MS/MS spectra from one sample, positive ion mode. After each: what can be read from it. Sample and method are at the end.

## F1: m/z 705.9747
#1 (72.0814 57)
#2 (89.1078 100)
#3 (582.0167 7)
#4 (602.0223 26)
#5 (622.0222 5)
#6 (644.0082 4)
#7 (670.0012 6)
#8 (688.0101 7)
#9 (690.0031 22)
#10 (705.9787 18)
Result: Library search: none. Formula: undetermined. Fragments with one fitting formula: 89.1078 C4H13N2+, 72.0814 C4H10N+. Eluted at 0.2 min.

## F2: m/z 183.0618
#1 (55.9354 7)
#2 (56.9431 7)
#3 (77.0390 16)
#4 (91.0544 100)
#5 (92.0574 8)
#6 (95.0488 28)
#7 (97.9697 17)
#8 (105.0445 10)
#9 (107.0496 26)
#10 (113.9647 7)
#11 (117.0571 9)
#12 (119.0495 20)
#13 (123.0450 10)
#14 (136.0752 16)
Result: Tentative composition C7H12NaO4+. This spectrum alone may not be enough to confirm it. Eluted at 0.5 min.
Peaks:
- 123.0450: C7H7O2+ (loss of H5NaO2)
- 107.0496: C7H7O+ (loss of H5NaO3)
- 95.0488: C6H7O+ (loss of CH5NaO3)
- 91.0544: C7H7+ (loss of H5NaO4)
- 77.0390: C6H5+

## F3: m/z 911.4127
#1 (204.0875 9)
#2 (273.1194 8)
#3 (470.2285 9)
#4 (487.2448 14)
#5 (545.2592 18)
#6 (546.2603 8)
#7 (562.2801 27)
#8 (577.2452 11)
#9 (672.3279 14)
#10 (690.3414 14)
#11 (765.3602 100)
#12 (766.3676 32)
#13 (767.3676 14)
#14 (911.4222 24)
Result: Tentative composition C48H59N6O12+. Eluted at 2.5 min.
Peaks:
- 911.4222: precursor
- 766.3676: C39H52N5O11+
- 690.3414: C38H48N3O9+
- 204.0875: C8H14NO5+

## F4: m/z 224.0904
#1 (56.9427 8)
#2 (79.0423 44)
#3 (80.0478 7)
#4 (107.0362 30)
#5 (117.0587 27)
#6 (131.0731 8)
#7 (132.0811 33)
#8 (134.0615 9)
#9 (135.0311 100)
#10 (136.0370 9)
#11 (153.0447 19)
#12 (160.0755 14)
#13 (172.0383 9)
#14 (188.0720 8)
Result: Tentative composition C11H14NO4+. This spectrum alone may not be enough to confirm it. Eluted at 2.7 min.
Peaks:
- 188.0720: C11H10NO2+ (loss of 2 H2O)
- 160.0755: C10H10NO+ (loss of CH2O2 + H2O)
- 135.0311: C7H5NO2+•
- 134.0615: C8H8NO+ (loss of C3H6O3)
- 132.0811: C9H10N+ (loss of C2H4O4)
- 117.0587: C8H7N+•
- 107.0362: C6H5NO+•
- 79.0423: C5H5N+•

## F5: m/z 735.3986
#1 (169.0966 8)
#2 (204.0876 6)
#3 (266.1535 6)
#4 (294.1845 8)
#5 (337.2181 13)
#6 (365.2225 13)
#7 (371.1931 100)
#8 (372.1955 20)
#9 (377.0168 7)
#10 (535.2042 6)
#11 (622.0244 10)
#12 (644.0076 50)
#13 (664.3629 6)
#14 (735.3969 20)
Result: Ion C34H55N8O10+, likely [M+H]+ of C34H54N8O10; structure open. Likely class: Polypeptides. This scan alone may not settle the call. Eluted at 2.9 min.
Chance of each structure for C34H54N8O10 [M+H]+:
- CC(N)C(=O)N1CCCC1C(=O)N1CCCC1C(=O)NC(C(=O)N1CCCC1C(=O)N1CCCC1C(=O)NC(C)C(=O)NC(CO)C(=O)O)C(C)C (in silico): 0.10
- none of these: 0.90
Peaks:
- 535.2042: C24H31N4O10+
- 337.2181: C23H29O2+
- 204.0876: C8H14NO5+

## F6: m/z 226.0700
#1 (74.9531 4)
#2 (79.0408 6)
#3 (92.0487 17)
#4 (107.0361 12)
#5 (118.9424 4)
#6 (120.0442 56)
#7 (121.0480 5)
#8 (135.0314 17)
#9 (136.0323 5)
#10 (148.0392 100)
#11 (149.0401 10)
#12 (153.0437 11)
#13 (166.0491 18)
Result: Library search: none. Formula candidates: C10H12NO5+ (43% of fragment height). If right, neutral C10H11NO5, [M+H]+. Under C10H12NO5+: fragments: 148.0392 C8H6NO2+, 120.0442 C7H6NO+. Eluted at 3.2 min.

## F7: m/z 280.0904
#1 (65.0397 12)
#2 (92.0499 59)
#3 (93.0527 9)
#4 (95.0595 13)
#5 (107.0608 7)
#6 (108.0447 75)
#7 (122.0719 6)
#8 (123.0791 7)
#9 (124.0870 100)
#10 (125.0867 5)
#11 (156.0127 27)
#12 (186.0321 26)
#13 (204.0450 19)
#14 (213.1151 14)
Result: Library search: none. Formula candidates: C12H14N3O5+ (54% of fragment height); C8H20NNaO6P+ (59% of fragment height). Fragments with one fitting formula: 124.0870 C6H10N3+, 107.0608 C6H7N2+, 92.0499 C6H6N+. Eluted at 3.2 min.

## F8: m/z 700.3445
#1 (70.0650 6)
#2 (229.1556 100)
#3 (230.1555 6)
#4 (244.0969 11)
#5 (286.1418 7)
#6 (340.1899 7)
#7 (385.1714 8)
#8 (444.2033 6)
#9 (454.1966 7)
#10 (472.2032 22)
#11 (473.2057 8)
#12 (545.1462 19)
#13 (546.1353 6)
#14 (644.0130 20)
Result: Tentative composition C30H50N7O12+. Eluted at 3.5 min.
Peaks:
- 444.2033: C24H30NO7+
- 340.1899: C17H22N7O+
- 244.0969: C14H14NO3+
- 230.1555: C15H20NO+
- 229.1556: C11H21N2O3+
- 70.0650: C4H8N+

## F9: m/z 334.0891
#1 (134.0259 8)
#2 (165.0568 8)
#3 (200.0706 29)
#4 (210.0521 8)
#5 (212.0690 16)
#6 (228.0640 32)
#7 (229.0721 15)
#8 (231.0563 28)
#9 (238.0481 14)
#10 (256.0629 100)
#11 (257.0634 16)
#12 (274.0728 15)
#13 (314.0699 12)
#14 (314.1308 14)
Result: Tentative composition C16H16NO7+. Eluted at 3.8 min.

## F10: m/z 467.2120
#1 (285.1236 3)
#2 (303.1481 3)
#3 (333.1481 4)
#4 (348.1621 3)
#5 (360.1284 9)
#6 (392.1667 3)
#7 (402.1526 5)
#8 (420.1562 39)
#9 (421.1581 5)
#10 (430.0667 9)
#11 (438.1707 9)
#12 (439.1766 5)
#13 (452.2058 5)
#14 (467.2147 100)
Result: Composition C24H32N2NaO6+; not identified further. This ion alone may not settle the call. Eluted at 4.0 min.

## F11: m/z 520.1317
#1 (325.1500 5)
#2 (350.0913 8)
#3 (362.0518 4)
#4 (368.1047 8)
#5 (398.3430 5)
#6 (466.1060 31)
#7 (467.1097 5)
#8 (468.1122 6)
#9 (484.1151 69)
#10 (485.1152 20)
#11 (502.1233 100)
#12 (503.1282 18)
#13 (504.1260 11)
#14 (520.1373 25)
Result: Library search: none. Formula candidates: C22H28NNaO10P+ (66% of fragment height). If right, neutral C22H28NO10P, [M+Na]+. Under C22H28NNaO10P+: main product ions: 502.1233 C22H26NNaO9P+, 350.0913 C18H18NNaO3P+. Losses from the precursor: 2 H2O to 484.1151, 3 H2O to 466.1060. Eluted at 4.4 min.

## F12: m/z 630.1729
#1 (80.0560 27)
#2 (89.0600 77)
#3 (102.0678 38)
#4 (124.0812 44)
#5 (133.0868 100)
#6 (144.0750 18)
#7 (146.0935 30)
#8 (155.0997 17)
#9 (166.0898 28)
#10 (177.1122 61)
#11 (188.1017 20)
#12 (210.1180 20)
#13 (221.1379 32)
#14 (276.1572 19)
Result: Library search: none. Formula: undetermined. Fragments with one fitting formula: 133.0868 C6H13O3+, 89.0600 C4H9O2+. Eluted at 4.9 min.

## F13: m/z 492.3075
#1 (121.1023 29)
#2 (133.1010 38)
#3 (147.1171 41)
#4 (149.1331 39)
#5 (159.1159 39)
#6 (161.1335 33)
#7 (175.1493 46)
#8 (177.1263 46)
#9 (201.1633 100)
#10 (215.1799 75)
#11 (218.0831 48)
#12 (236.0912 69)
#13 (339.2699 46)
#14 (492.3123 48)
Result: Ion C31H42NO4+, likely [M+H-2H2O]+ of C31H45NO6; structure open. Likely class: Steroids and steroid derivatives. Eluted at 6.4 min.
Chance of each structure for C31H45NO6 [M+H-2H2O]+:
- CC(CCC(=O)Nc1ccc(O)c(C(=O)O)c1)C1CCC2C3CCC4CC(O)CCC4(C)C3CC(O)C12C (in silico): 0.12
- CC(CCC(=O)Nc1ccc(O)c(C(=O)O)c1)C1CCC2C3C(O)CC4CC(O)CCC4(C)C3CCC12C: 0.05
- none of these: 0.83
Peaks:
- 492.3123: precursor
- 339.2699: C24H35O+
- 218.0831: C12H12NO3+
- 215.1799: C16H23+
- 175.1493: C13H19+
- 161.1335: C12H17+
- 149.1331: C11H17+
- 147.1171: C11H15+
- 133.1010: C10H13+
- 121.1023: C9H13+

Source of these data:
Species: Homo sapiens
MS platform: maXis
Study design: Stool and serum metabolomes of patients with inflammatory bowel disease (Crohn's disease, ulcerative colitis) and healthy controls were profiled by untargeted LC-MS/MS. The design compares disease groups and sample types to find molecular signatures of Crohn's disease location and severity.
Material: feces
Clinical group: ulcerative colitis
Dataset: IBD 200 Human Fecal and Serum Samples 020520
Tags: human, fecal, IBD
MassIVE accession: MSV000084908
